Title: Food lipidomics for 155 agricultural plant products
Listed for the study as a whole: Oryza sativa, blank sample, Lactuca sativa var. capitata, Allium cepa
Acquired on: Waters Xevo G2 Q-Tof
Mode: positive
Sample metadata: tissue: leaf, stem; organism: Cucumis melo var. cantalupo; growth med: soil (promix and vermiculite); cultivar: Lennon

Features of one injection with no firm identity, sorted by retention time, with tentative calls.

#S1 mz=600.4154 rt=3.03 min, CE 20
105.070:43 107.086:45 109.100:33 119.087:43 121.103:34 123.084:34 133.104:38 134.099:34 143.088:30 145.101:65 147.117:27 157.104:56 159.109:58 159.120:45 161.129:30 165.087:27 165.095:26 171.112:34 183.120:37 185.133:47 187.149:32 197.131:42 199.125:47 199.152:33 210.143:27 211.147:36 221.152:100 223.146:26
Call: Low-mass fragments fit 147.117 C11H15+, 145.101 C11H13+, 107.086 C8H11+, 105.070 C8H9+.

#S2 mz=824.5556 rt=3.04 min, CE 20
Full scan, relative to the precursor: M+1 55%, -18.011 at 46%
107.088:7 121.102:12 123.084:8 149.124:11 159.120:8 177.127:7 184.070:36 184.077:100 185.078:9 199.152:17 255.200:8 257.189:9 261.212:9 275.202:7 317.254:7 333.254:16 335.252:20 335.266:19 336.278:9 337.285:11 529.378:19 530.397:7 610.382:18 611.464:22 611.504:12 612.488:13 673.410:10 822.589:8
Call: Unassigned.

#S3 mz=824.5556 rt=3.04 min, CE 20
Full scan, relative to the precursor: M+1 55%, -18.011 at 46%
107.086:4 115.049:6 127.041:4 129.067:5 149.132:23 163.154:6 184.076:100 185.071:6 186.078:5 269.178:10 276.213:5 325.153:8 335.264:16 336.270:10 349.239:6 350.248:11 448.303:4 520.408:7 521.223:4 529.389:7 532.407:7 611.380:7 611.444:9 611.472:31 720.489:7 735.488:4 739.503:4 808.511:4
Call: Low-mass fragments fit 163.154 C6H19N4O+, 115.049 C4H7N2O2+.

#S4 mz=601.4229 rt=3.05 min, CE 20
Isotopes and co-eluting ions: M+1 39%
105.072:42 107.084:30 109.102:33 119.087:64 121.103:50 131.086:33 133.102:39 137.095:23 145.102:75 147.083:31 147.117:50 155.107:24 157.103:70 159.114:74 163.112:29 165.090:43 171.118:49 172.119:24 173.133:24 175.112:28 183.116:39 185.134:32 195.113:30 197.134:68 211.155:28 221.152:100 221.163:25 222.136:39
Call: Composition C40H57O4+; not identified further.

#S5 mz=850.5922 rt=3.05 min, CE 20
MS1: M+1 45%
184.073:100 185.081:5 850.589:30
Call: Likely formula C48H84NO9P ([M+H]+, ion C48H85NO9P+). Class: Glycerophospholipids. Estimated probability 0.88.
Assigned peaks: 850.589 C48H85NO9P+ (precursor); 185.081 C9H13O4+; 184.073 C5H15NO4P+

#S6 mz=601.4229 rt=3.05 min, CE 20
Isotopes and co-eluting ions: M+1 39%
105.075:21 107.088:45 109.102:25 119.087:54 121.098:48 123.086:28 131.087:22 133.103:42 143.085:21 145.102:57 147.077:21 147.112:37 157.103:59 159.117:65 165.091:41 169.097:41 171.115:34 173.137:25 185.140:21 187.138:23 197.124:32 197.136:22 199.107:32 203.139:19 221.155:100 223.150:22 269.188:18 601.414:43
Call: Composition C40H57O4+; not identified further. This scan alone may not settle the call. Much of the strong signal is not assigned to this ion.

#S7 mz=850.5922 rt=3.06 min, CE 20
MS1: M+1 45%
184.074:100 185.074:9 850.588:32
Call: Probably PC 40:6;O, C48H84NO9P, as [M+H]+. Estimated probability 0.84.
Assigned peaks: 850.588 C48H85NO9P+ (precursor); 184.074 C5H15NO4P+

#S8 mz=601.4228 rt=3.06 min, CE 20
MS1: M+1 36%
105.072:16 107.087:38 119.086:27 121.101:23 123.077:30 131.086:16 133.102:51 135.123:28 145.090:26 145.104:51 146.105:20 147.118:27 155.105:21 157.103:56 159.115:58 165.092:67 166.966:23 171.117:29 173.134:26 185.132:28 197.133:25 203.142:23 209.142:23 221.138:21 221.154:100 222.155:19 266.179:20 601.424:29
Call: Composition C40H57O4+; not identified further. This scan alone may not settle the call. Much of the strong signal is not assigned to this ion.

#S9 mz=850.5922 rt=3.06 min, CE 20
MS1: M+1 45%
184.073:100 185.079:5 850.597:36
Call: Probably PC 40:6;O, C48H84NO9P, as [M+H]+. Estimated probability 0.84.
Assigned peaks: 850.597 C48H85NO9P+ (precursor); 184.073 C5H15NO4P+

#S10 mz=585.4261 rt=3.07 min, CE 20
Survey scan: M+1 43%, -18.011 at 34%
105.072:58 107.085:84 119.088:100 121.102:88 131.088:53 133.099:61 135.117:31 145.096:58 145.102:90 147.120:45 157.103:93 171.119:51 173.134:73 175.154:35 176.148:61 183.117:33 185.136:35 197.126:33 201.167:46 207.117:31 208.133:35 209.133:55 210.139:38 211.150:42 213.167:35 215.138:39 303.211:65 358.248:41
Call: Composition C40H57O3+; not identified further. Much of the strong signal is not assigned to this ion.

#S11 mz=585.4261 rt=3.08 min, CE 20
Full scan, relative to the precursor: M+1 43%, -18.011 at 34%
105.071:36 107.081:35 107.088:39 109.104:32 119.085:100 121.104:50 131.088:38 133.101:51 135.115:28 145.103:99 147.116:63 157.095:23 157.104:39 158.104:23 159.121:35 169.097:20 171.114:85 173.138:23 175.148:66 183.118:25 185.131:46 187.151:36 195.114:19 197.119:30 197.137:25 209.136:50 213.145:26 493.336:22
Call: Composition C40H57O3+; not identified further. Much of the strong signal is not assigned to this ion.

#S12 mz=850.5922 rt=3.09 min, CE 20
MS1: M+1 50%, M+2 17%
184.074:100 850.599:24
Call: Likely formula C48H84NO9P ([M+H]+, ion C48H85NO9P+). Class: Glycerophospholipids. Estimated probability 0.84.
Assigned peaks: 850.599 C48H85NO9P+ (precursor); 184.074 C5H15NO4P+

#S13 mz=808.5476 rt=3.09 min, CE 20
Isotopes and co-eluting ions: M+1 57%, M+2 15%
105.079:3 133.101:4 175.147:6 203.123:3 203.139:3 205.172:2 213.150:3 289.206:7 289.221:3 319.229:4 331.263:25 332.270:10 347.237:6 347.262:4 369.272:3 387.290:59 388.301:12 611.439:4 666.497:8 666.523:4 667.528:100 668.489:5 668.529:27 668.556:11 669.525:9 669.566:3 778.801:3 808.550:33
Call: Tentative composition C45H79NO9P+.

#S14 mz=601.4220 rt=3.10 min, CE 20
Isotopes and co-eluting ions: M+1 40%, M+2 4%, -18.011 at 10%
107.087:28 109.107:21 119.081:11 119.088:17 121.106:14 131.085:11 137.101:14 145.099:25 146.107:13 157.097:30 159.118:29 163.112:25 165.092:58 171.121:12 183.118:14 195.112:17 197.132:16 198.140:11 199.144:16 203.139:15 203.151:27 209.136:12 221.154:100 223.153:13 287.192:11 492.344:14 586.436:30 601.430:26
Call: Tentative composition C40H57O4+. Much of the strong signal is not assigned to this ion.

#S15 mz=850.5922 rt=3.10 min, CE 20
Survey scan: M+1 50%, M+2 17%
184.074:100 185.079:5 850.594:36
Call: Likely formula C48H84NO9P ([M+H]+, ion C48H85NO9P+). Class: Glycerophospholipids. This scan alone may not settle the call. Estimated probability 0.83.
Assigned peaks: 850.594 C48H85NO9P+ (precursor); 184.074 C5H15NO4P+

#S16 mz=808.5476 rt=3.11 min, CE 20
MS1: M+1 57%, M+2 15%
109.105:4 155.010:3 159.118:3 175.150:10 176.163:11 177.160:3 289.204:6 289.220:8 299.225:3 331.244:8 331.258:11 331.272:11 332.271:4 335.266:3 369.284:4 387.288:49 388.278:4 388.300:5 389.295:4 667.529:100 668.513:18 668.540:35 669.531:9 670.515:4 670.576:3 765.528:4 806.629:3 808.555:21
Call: Probably PE 40:6;O, C45H78NO9P, as [M+H]+. Estimated probability 0.80.
Assigned peaks: 808.555 C45H79NO9P+ (precursor); 670.515 C38H73NO6P+; 668.540 C39H75NO5P+; 667.529 C43H71O5+; 387.288 C25H39O3+; 331.244 C25H31+

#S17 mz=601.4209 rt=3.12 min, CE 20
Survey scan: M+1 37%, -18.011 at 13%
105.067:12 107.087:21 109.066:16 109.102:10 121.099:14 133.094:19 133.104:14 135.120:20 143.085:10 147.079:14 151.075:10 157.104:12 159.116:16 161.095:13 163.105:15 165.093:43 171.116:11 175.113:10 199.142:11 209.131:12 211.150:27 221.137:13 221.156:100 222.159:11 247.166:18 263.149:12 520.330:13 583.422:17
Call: Composition C40H57O4+; not identified further. This scan alone may not settle the call. Much of the strong signal is not assigned to this ion.

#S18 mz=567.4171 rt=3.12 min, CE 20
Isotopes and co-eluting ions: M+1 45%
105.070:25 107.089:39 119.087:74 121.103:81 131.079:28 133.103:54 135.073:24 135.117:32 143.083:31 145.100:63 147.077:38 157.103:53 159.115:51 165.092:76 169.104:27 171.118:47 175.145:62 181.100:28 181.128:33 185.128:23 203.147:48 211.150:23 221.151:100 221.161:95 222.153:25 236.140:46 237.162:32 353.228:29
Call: Low-mass fragments fit 171.118 C13H15+, 135.117 C10H15+, 119.087 C9H11+, 105.070 C8H9+.

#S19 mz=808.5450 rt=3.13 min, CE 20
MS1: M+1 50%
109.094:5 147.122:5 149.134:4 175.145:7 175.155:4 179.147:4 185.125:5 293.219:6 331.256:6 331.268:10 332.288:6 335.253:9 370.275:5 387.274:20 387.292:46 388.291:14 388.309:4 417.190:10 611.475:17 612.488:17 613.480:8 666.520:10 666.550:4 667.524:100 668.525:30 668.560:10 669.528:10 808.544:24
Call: A weak lead: PE 40:6;O, C45H78NO9P, [M+H]+. This scan alone may not settle the call. Estimated probability 0.69.
Assigned peaks: 808.544 C45H79NO9P+ (precursor); 668.560 C43H74NO4+; 666.520 C39H73NO5P+; 387.274 C21H39O6+
